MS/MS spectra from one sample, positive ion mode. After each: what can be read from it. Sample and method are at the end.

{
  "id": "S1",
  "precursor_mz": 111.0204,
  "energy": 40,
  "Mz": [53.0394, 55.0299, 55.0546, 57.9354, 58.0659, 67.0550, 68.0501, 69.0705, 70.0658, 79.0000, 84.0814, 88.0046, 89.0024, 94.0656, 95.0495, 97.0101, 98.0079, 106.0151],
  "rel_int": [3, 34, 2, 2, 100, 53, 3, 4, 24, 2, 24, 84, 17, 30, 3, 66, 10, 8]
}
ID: Fragments with one fitting formula: 55.0299 C2H3N2+. No confident formula. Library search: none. Retention time: 10.3 min.

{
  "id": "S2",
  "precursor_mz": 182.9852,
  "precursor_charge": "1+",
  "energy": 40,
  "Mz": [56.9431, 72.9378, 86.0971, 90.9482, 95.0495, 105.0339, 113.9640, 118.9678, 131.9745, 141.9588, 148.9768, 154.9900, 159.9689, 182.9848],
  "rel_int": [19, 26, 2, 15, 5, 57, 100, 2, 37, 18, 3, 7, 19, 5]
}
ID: Reads as inorganic or metal-containing ion. Retention time: 10.3 min.

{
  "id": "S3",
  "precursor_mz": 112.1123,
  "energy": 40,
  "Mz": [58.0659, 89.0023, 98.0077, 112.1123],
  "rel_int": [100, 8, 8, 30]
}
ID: Best ion formula, uncertain: C7H14N+. Retention time: 10.4 min.
Possible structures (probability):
  17% 1,1-dimethyl-3,6-dihydro-2H-pyridin-1-ium, C[N+]1(C)CC=CCC1 as [M]+
  10% 1-ethyl-3,6-dihydro-2H-pyridine, CCN1CC=CCC1 as [M+H]+
  73% not listed

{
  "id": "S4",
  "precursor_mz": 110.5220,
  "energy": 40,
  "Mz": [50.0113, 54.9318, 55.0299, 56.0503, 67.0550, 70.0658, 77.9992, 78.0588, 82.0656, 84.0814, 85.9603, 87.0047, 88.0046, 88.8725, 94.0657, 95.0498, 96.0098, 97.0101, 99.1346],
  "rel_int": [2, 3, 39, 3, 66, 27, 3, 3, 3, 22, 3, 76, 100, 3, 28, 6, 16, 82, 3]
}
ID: No confident formula. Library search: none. The spectrum may be mixed. Retention time: 10.4 min.

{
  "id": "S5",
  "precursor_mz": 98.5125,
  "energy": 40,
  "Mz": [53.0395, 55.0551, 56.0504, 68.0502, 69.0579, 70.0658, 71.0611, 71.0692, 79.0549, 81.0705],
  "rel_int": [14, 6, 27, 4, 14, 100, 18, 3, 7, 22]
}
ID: No confident formula. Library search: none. The spectrum may be mixed. Retention time: 10.4 min.

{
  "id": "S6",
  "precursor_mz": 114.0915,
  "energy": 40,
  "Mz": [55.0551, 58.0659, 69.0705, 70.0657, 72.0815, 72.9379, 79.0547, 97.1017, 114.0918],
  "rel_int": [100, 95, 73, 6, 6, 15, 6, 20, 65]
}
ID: Losses from the precursor: CH3NO to 69.0705. Fragment formulas: 69.0705 C5H9+, 58.0659 C3H8N+, 55.0551 C4H7+. [M+H]+ of C6H11NO, probably Caprolactam, OC1=NCCCCC1. The spectrum may be mixed. Retention time: 10.4 min.
Possible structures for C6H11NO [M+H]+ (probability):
  77% Caprolactam, OC1=NCCCCC1
  23% not listed

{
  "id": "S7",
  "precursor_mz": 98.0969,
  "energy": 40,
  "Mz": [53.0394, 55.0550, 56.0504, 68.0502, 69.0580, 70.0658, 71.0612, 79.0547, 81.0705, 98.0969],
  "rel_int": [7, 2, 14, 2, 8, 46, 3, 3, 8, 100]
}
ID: Losses from the precursor: NH3 to 81.0705, C2H4 to 70.0658, C3H6 to 56.0504, C2H7N to 53.0394. Likely formula C6H11N ([M+H]+, ion C6H12N+). Retention time: 10.4 min.

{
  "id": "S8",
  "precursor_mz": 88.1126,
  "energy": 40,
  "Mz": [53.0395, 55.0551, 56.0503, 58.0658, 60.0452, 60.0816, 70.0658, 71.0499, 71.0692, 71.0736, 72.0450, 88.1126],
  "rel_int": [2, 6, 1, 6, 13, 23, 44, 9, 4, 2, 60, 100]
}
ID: Losses from the precursor: C2H4 to 60.0816. Fragments with one fitting formula: 60.0816 C3H10N+, 58.0658 C3H8N+. No confident formula. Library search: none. The spectrum may be mixed. Retention time: 10.4 min.

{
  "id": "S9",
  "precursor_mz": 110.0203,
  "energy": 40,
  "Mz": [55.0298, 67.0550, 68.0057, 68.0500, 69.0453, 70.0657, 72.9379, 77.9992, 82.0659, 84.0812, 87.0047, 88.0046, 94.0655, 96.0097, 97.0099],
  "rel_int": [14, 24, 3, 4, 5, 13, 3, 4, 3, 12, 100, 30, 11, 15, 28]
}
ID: No confident formula. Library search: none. Retention time: 10.4 min.

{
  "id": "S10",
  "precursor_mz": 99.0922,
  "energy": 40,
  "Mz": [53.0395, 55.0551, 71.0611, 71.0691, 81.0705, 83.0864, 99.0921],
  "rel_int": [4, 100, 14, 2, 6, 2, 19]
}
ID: Losses from the precursor: C2H4 to 71.0611. Assigned ions: 71.0611 C3H7N2+, 55.0551 C4H7+. Best ion formula, uncertain: C5H11N2+. Retention time: 10.4 min.

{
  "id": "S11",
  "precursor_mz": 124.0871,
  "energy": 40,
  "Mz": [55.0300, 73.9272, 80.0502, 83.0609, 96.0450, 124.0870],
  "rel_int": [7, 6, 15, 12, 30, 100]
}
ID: Composition C6H10N3+; not identified further. Retention time: 10.4 min.

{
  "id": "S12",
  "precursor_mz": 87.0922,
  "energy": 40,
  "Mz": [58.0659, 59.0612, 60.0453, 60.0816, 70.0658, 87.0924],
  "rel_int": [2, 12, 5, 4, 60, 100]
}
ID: Losses from the precursor: NH3 to 70.0658, C2H4 to 59.0612. Fragments with one fitting formula: 70.0658 C4H8N+, 60.0816 C3H10N+, 59.0612 C2H7N2+. Commonly read as 70.0658 (proline immonium), though other structures fit. Ranked ion formulas (unconfirmed): C4H11N2+ (score 0.87, explains 83%). Top candidate: [M+H]+ of C4H10N2. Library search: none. Retention time: 10.4 min.

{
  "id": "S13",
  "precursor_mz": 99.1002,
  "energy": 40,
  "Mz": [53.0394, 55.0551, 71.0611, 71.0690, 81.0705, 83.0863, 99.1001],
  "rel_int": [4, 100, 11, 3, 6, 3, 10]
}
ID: No confident formula. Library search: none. The spectrum may be mixed. Retention time: 10.4 min.

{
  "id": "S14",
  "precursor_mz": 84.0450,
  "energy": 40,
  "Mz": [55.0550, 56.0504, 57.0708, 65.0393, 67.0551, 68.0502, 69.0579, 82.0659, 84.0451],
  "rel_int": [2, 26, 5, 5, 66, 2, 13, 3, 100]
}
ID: Losses from the precursor: CO to 56.0504. No confident formula. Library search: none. The spectrum may be mixed. Retention time: 10.4 min.

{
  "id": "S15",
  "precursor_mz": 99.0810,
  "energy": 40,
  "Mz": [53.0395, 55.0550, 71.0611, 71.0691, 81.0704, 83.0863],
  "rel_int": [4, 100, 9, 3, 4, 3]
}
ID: Likely formula C6H10O ([M+H]+, ion C6H11O+). The spectrum may be mixed. Retention time: 10.4 min.
Possible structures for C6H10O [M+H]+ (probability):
  41% Mesityl oxide, CC(=O)C=C(C)C
  5% 2-Methyl-2-pentenal, CCC=C(C)C=O
  3% 4-Methyl-2-pentenal, CC(C)C=CC=O
  51% not listed

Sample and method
Organism: Mus musculus
Instrument: ABI Sciex 5600 TripleTOF
Preparation in this study: Feces thawed on ice, homogenized in methanol/water (80:20), centrifuged, filtered; reversed-phase UPLC BEH C18 with ABI Sciex 5600 TripleTOF.
Study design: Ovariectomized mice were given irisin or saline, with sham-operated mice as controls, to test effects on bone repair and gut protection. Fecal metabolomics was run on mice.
Treatment: ovariectomy plus saline injection
Material: Feces
Sample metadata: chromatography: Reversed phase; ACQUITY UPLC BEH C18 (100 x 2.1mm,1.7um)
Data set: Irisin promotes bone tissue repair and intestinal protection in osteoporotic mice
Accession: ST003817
